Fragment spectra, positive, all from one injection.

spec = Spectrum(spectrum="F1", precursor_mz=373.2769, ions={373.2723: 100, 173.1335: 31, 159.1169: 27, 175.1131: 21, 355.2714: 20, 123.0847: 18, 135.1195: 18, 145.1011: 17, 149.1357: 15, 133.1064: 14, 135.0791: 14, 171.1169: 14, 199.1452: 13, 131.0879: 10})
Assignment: Best ion formula, uncertain: C24H37O3+. tR 5.8 min.

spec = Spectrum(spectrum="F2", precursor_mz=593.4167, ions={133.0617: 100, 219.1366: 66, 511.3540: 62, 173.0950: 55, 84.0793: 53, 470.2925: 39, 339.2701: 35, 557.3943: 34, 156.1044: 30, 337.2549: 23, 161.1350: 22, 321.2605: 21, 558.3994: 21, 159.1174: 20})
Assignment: Best ion formula, uncertain: C33H57N2O7+. Estimated probability 0.54. tR 5.2 min.
Peak formulas, by exact mass: m/z 133.0617 C4H9N2O3+; m/z 159.1174 C12H15+; m/z 219.1366 C9H19N2O4+; m/z 321.2605 C24H33+; m/z 339.2701 C24H35O+; m/z 511.3540 C31H47N2O4+ loss of C2H10O3; m/z 557.3943 C33H53N2O5+ loss of 2 H2O

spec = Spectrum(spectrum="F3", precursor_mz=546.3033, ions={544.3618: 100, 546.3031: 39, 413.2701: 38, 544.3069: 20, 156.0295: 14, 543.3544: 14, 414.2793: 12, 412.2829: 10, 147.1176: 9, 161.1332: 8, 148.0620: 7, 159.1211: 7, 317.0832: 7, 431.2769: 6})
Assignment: By mass alone: 161.1332 C12H17+, 147.1176 C11H15+. tR 5.5 min.

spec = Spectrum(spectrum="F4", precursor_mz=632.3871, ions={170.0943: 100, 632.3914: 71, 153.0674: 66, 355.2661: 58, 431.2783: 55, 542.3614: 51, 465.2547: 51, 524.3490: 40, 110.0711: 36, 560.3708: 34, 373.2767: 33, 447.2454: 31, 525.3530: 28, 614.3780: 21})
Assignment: Mass differences fit H2O to 614.3780. tR 5.1 min.

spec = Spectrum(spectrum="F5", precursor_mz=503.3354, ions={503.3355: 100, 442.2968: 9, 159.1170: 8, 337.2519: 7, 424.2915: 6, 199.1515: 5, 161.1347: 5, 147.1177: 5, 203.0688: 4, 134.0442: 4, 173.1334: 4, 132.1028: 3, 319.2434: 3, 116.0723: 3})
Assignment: By mass alone: 173.1334 C13H17+, 147.1177 C11H15+, 116.0723 C5H10NO2+. tR 5.6 min.

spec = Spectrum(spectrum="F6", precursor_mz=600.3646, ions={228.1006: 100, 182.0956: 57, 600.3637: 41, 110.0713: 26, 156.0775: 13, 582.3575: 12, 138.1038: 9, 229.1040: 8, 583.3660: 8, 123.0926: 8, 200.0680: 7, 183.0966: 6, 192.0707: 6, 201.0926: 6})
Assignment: Ranked ion formulas (unconfirmed): C33H50N3O7+, score 0.15; C31H51N3NaO7+, score 0.10. Mass differences fit H2O to 582.3575. By mass alone: 123.0926 C7H11N2+. tR 5.2 min.

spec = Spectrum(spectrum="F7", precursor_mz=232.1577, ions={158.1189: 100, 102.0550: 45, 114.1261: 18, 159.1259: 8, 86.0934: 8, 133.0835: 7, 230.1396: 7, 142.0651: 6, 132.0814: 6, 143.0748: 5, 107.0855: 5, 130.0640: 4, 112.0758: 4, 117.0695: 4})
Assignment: No confident match or formula. tR 5.2 min.

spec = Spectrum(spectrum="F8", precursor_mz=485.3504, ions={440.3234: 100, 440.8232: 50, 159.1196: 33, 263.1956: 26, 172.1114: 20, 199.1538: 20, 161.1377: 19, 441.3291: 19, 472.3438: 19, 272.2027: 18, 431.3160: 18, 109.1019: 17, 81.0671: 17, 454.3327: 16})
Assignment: By mass alone: 109.1019 C8H13+. tR 5.3 min.

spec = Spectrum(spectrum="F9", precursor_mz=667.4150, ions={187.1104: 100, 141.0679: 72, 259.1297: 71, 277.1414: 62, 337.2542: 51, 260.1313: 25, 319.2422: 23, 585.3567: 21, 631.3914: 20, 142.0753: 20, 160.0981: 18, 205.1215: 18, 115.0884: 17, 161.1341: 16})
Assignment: By mass alone: 161.1341 C12H17+, 115.0884 C5H11N2O+. tR 5.3 min.

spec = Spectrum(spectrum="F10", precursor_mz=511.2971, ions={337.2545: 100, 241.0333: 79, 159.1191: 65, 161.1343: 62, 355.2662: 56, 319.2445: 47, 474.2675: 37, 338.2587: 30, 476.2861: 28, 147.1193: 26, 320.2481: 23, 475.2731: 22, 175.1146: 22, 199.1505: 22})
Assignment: By mass alone: 161.1343 C12H17+. tR 5.7 min.

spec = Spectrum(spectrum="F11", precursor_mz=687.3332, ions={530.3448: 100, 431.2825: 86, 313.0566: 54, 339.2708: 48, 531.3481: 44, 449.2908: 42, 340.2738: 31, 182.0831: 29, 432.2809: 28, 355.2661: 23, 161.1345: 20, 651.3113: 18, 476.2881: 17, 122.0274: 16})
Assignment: Mass differences fit 2 H2O to 651.3113. By mass alone: 161.1345 C12H17+. tR 5.1 min.

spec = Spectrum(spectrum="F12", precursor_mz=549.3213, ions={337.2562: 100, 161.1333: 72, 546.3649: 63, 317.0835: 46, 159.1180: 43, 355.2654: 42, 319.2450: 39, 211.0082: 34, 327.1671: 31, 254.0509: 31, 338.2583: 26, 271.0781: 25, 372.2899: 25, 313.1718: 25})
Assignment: By mass alone: 161.1333 C12H17+, 159.1180 C12H15+. tR 5.5 min.

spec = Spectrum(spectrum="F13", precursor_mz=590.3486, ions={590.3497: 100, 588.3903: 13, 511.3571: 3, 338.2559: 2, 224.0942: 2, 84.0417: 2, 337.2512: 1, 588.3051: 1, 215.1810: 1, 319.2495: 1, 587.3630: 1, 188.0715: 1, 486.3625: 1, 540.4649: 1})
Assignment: Ion formula C31H53NNaO6S+; adduct and structure open. Another ion of the same compound would help confirm this. tR 5.9 min.

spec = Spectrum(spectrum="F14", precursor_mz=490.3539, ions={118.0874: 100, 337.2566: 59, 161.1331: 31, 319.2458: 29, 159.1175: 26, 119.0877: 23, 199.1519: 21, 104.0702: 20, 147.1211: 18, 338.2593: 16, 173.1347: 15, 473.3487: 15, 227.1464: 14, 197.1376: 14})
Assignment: Ion formula C29H48NO5+; adduct and structure open. Likely class: Steroids and steroid derivatives. This scan alone may not settle the call. Estimated probability 0.97. tR 5.1 min.
Peak formulas, by exact mass: m/z 104.0702 C4H10NO2+; m/z 118.0874 C5H12NO2+; m/z 159.1175 C12H15+; m/z 161.1331 C12H17+; m/z 173.1347 C13H17+

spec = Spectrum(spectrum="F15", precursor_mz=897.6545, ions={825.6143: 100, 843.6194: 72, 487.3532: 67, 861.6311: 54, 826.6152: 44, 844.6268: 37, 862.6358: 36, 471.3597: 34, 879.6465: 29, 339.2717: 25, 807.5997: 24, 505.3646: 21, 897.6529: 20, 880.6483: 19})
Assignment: Mass differences fit H2O to 879.6465, 2 H2O to 861.6311. tR 5.8 min.

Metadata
MS platform: maXis
Study design: Synthetic mixtures of conjugated bile acids were made by coupling bile acids with amino acids and analysed by LC-MS/MS to build reference spectra. These standards support reverse metabolomics searches of public data. There are no biological groups to compare.
Method: maXis Q-ToF LC-MS/MS
Material: synthetic conjugated bile acid mixture (bile acids CA, CDCA, DCA, HDCA, UDCA, muricholic acids with amino acids)
Run type: standard
Title: Synthetic Conjugated Bile Acid Mixtures qtof
MassIVE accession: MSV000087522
